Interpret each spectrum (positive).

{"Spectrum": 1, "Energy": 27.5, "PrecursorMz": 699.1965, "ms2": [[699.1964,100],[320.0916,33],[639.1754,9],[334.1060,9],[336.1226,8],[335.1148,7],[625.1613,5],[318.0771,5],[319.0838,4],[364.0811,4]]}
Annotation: Neutral losses: C2H4O2 to 639.1754. Tentative formulas, best first: C40H31N2O10+ (score 0.16, explains 96%).

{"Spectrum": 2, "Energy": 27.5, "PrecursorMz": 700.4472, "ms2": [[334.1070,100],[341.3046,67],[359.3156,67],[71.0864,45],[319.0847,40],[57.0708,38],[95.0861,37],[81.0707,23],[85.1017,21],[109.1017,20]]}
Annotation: Ion formula C33H66NO14+; adduct and structure open. Class: Glycerolipids. Estimated probability 0.98.
Peaks: 57.0708 C4H9+ | 71.0864 C5H11+ | 81.0707 C6H9+ | 85.1017 C6H13+ | 95.0861 C7H11+ | 109.1017 C8H13+ | 341.3046 C21H41O3+ | 359.3156 C21H43O4+

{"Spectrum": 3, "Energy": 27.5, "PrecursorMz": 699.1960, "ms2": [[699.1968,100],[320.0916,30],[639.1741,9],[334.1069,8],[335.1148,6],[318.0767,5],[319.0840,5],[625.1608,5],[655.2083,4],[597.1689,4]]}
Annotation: Neutral losses: CO2 to 655.2083, C2H4O2 to 639.1741.

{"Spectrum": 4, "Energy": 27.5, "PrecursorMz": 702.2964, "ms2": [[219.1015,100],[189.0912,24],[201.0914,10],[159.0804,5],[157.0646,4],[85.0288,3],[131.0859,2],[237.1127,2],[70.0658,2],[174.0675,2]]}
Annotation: Tentatively COc1cc(C2c3cc(O)c(OC)cc3CC(CO)C2COC2OC(CO)C(O)C(O)C2OC2OC(CO)C(O)C(O)C2O)ccc1O or a related isomer (C32H44O16, [M+NH4]+). Class: Lignan glycosides. Estimated probability 0.53.
Peaks: 157.0646 C11H9O+ | 159.0804 C11H11O+ | 189.0912 C12H13O2+ | 201.0914 C13H13O2+ | 219.1015 C13H15O3+
Ranked candidates for C32H44O16 [M+NH4]+: COc1cc(C2c3cc(O)c(OC)cc3CC(CO)C2COC2OC(CO)C(O)C(O)C2OC2OC(CO)C(O)C(O)C2O)ccc1O (13%) | Clemastanin B, COc1cc(CC2COC(c3ccc(OC4OC(CO)C(O)C(O)C4O)c(OC)c3)C2CO)ccc1OC1OC(CO)C(O)C(O)C1O (8%) | something else (79%)

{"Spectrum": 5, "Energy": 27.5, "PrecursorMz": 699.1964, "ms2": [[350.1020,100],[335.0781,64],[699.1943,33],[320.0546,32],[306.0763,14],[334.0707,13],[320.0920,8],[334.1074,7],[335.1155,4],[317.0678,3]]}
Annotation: The ion at 350.1020 would be the monomer if this is a proton-bound dimer. Tentative formulas, best first: C40H31N2O10+ (score 0.16, explains 88%).

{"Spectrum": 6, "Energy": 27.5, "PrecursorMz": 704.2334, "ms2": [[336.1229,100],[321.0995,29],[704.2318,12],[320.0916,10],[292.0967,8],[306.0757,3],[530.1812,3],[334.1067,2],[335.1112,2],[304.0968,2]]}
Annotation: Tentative formulas, best first: C37H38NO13+ (score 0.48, explains 95%).

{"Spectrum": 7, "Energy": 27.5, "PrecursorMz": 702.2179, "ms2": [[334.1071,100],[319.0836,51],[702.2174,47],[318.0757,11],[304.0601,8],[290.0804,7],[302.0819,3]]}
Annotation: Best ion formula, uncertain: C37H36NO13+. Estimated probability 0.61.
Peaks: 290.0804 C18H12NO3+ | 304.0601 C18H10NO4+ | 318.0757 C19H12NO4+ | 319.0836 C19H13NO4+• | 334.1071 C20H16NO4+ | 702.2174 C37H36NO13+ (precursor)

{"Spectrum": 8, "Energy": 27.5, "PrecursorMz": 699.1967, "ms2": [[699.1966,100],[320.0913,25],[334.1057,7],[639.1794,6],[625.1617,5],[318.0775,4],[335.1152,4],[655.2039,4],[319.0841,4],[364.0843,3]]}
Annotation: Tentative formulas, best first: C40H31N2O10+ (score 0.12, explains 90%).

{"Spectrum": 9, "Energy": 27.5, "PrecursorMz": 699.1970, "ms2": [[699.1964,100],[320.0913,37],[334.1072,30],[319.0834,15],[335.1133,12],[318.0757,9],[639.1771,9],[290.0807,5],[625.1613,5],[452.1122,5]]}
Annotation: Neutral losses: C2H4O2 to 639.1771. Tentative formulas, best first: C40H31N2O10+ (score 0.22, explains 97%).

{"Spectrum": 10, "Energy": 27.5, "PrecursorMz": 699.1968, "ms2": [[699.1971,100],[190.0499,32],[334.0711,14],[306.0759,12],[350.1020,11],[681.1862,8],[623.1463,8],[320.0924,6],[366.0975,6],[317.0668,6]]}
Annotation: Neutral losses: H2O to 681.1862. Tentative formulas, best first: C40H31N2O10+ (score 0.58, explains 100%). The first would be C40H30N2O10 as [M+H]+. Under C40H31N2O10+: fragment formulas: 681.1862 C40H29N2O9+, 623.1463 C37H23N2O8+, 366.0975 C20H16NO6+, 350.1020 C20H16NO5+, 334.0711 C19H12NO5+, 320.0924 C19H14NO4+, 317.0668 C16H13O7+, 306.0759 C18H12NO4+, 190.0499 C10H8NO3+.

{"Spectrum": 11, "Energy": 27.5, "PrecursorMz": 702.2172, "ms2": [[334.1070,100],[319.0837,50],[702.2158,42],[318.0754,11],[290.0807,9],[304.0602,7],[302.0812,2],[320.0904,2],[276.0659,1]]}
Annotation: Best ion formula, uncertain: C37H36NO13+. Estimated probability 0.61.
Peaks: 290.0807 C18H12NO3+ | 304.0602 C18H10NO4+ | 318.0754 C19H12NO4+ | 319.0837 C19H13NO4+• | 334.1070 C20H16NO4+ | 702.2158 C37H36NO13+ (precursor)

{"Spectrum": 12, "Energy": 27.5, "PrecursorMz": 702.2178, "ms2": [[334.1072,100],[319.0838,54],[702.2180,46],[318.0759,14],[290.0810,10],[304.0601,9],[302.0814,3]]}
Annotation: Best ion formula, uncertain: C37H36NO13+. Estimated probability 0.61.
Peaks: 290.0810 C18H12NO3+ | 304.0601 C18H10NO4+ | 318.0759 C19H12NO4+ | 319.0838 C19H13NO4+• | 334.1072 C20H16NO4+ | 702.2180 C37H36NO13+ (precursor)

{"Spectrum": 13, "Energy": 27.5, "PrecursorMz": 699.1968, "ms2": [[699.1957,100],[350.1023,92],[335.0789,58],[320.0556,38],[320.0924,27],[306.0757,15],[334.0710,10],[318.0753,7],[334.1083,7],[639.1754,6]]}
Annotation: The ion at 350.1023 would be the monomer if this is a proton-bound dimer. Tentative formulas, best first: C40H31N2O10+ (score 0.16, explains 96%).

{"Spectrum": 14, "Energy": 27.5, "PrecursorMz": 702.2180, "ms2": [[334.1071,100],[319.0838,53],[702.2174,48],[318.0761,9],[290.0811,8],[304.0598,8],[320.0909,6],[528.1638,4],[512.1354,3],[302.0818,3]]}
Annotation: Best ion formula, uncertain: C37H36NO13+. Estimated probability 0.61.
Peaks: 290.0811 C18H12NO3+ | 304.0598 C18H10NO4+ | 318.0761 C19H12NO4+ | 319.0838 C19H13NO4+• | 320.0909 C19H14NO4+ | 334.1071 C20H16NO4+ | 702.2174 C37H36NO13+ (precursor)

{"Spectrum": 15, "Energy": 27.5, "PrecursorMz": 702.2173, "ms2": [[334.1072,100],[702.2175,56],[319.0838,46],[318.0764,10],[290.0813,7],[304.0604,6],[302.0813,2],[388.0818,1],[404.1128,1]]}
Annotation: Best ion formula, uncertain: C37H36NO13+. Estimated probability 0.61.
Peaks: 290.0813 C18H12NO3+ | 304.0604 C18H10NO4+ | 318.0764 C19H12NO4+ | 319.0838 C19H13NO4+• | 334.1072 C20H16NO4+ | 702.2175 C37H36NO13+ (precursor)

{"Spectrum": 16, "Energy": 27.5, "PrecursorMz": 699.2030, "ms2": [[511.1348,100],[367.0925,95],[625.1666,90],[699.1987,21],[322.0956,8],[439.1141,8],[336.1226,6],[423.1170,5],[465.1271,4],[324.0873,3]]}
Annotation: Tentative formulas, best first: C33H35N2O15+ (score 0.37, explains 100%).

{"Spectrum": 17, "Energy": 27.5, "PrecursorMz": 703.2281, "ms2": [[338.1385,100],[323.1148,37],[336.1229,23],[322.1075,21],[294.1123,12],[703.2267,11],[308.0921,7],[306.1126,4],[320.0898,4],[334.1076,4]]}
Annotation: Tentative formulas, best first: C40H35N2O10+ (score 0.09, explains 96%).

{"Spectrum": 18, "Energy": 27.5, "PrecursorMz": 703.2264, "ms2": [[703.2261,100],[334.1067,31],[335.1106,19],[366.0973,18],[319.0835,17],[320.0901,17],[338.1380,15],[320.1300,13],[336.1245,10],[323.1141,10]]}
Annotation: Tentative formulas, best first: C38H36N2NaO10+ (score 0.12, explains 93%).

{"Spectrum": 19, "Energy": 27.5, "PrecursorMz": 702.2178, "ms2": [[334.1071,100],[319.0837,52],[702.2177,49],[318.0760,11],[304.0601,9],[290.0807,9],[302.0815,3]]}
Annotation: Best ion formula, uncertain: C37H36NO13+. Estimated probability 0.61.
Peaks: 290.0807 C18H12NO3+ | 304.0601 C18H10NO4+ | 318.0760 C19H12NO4+ | 319.0837 C19H13NO4+• | 334.1071 C20H16NO4+ | 702.2177 C37H36NO13+ (precursor)

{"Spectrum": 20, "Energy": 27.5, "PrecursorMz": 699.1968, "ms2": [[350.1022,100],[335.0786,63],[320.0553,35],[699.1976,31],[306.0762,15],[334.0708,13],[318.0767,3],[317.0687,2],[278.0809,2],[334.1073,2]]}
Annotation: The ion at 350.1022 would be the monomer if this is a proton-bound dimer. Tentative formulas, best first: C40H31N2O10+ (score 0.25, explains 97%).

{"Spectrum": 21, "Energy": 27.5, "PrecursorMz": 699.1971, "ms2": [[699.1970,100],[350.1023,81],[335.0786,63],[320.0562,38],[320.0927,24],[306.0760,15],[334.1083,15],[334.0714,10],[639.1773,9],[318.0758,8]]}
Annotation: The ion at 350.1023 would be the monomer if this is a proton-bound dimer. Neutral losses: C2H4O2 to 639.1773. Tentative formulas, best first: C40H31N2O10+ (score 0.22, explains 92%).

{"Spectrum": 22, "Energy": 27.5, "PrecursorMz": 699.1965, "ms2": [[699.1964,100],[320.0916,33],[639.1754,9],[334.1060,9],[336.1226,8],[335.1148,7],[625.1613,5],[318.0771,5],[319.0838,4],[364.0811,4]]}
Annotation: Neutral losses: C2H4O2 to 639.1754. Tentative formulas, best first: C40H31N2O10+ (score 0.16, explains 96%).

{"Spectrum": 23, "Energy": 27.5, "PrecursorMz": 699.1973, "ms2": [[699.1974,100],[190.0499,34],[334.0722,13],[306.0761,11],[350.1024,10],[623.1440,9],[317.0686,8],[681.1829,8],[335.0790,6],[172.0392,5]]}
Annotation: Tentative formulas, best first: C40H31N2O10+ (score 0.35, explains 90%).

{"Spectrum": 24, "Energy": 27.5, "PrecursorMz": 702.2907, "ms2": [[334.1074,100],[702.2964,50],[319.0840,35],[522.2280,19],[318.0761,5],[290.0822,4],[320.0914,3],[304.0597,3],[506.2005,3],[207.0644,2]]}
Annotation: Neutral losses: C6H12O6 to 522.2280. Tentative formulas, best first: C39H44NO11+ (score 0.47, explains 95%).

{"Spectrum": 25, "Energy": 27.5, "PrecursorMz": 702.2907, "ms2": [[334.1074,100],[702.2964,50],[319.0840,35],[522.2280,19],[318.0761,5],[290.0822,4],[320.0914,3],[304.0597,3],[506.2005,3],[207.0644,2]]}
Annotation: Neutral losses: C6H12O6 to 522.2280. Tentative formulas, best first: C39H44NO11+ (score 0.47, explains 95%).

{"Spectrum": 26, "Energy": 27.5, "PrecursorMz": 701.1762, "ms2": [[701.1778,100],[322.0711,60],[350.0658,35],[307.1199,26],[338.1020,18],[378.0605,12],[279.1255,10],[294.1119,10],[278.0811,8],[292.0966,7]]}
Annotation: Tentative formulas, best first: C20H38N4O21P+ (score 0.17, explains 100%).

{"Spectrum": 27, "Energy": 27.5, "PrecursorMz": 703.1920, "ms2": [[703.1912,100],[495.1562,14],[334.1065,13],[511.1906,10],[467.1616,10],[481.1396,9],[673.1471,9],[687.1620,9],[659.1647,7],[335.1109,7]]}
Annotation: Tentative formulas, best first: C39H31N2O11+ (score 0.22, explains 95%).

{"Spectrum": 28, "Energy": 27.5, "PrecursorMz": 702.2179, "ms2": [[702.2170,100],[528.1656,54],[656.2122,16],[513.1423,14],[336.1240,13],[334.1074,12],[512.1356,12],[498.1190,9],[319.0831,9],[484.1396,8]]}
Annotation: Neutral losses: CH2O2 to 656.2122. Tentative formulas, best first: C37H36NO13+ (score 0.87, explains 92%). The first would be C37H35NO13 as [M+H]+. Under C37H36NO13+: peaks explained: 656.2122 C36H34NO11+, 528.1656 C30H26NO8+, 512.1356 C29H22NO8+, 498.1190 C28H20NO8+, 484.1396 C28H22NO7+, 336.1240 C20H18NO4+, 334.1074 C20H16NO4+.

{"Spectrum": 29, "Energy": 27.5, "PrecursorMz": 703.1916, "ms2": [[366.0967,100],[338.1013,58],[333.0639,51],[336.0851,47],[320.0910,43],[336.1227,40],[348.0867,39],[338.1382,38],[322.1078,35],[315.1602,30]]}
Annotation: Tentative formulas, best first: C39H31N2O11+ (score 0.22, explains 97%).

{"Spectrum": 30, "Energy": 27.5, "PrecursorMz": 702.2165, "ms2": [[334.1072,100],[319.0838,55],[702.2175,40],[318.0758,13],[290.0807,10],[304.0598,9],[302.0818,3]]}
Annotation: Best ion formula, uncertain: C37H36NO13+. Estimated probability 0.61.
Peaks: 290.0807 C18H12NO3+ | 304.0598 C18H10NO4+ | 318.0758 C19H12NO4+ | 319.0838 C19H13NO4+• | 334.1072 C20H16NO4+ | 702.2175 C37H36NO13+ (precursor)

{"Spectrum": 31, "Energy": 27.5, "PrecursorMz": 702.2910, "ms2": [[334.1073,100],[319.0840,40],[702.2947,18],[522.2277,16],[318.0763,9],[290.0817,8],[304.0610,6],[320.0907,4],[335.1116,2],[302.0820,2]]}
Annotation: Neutral losses: C6H12O6 to 522.2277. Tentative formulas, best first: C39H44NO11+ (score 0.52, explains 96%). The first would be C39H43NO11 as [M+H]+. Under C39H44NO11+: peaks explained: 522.2277 C33H32NO5+, 334.1073 C20H16NO4+, 320.0907 C19H14NO4+, 318.0763 C19H12NO4+, 304.0610 C18H10NO4+, 290.0817 C18H12NO3+.

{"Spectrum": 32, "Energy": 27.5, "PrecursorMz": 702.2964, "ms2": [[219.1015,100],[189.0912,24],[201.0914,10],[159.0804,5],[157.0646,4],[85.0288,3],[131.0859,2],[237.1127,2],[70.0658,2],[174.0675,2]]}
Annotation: Tentatively COc1cc(C2c3cc(O)c(OC)cc3CC(CO)C2COC2OC(CO)C(O)C(O)C2OC2OC(CO)C(O)C(O)C2O)ccc1O or a related isomer (C32H44O16, [M+NH4]+). Class: Lignan glycosides. Estimated probability 0.53.
Peaks: 157.0646 C11H9O+ | 159.0804 C11H11O+ | 189.0912 C12H13O2+ | 201.0914 C13H13O2+ | 219.1015 C13H15O3+
Ranked candidates for C32H44O16 [M+NH4]+: COc1cc(C2c3cc(O)c(OC)cc3CC(CO)C2COC2OC(CO)C(O)C(O)C2OC2OC(CO)C(O)C(O)C2O)ccc1O (13%) | Clemastanin B, COc1cc(CC2COC(c3ccc(OC4OC(CO)C(O)C(O)C4O)c(OC)c3)C2CO)ccc1OC1OC(CO)C(O)C(O)C1O (8%) | something else (79%)

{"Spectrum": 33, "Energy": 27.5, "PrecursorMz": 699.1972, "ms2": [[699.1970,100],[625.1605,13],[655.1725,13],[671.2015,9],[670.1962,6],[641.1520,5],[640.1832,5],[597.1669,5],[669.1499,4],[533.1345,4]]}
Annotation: Neutral losses: CO to 671.2015. Tentative formulas, best first: C40H31N2O10+ (score 0.12, explains 91%).

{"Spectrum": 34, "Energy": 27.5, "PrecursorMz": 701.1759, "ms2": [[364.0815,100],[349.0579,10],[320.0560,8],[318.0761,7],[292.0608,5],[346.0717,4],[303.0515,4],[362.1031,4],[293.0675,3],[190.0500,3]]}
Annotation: Tentative formulas, best first: C20H38N4O21P+ (score 0.22, explains 100%).

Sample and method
Study organism: Coptis chinensis
Acquired on: Q Exactive
Data set: Reference metabolome of Coptis chinensis, several tissues, redundant spectra removed
